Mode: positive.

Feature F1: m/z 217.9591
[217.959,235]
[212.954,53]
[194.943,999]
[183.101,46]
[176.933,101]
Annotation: Likely inorganic or metal-containing ion. tR 1.4 min.

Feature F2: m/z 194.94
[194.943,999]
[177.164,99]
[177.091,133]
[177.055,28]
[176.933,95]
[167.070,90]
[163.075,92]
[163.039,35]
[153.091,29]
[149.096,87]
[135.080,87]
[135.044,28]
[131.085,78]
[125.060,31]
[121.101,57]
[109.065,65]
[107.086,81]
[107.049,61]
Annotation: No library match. No confident formula. tR 1.3 min.

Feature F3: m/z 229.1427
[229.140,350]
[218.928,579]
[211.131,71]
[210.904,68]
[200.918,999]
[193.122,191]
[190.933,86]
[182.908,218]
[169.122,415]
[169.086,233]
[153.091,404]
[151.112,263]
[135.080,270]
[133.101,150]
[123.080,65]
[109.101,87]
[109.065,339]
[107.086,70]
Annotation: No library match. No confident formula. Fragments with one fitting formula: 169.122 C10H17O2+, 151.112 C10H15O+, 123.080 C8H11O+, 109.101 C8H13+, 109.065 C7H9O+, 107.086 C8H11+. tR 1.4 min.

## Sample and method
The study covers: Homo sapiens, Felis catus
Mass spectrometer: qExactive
Extract: 70% methanol swab extract
Method: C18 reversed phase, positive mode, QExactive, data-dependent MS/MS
Data set: Fermentation Festival Samples GNPS
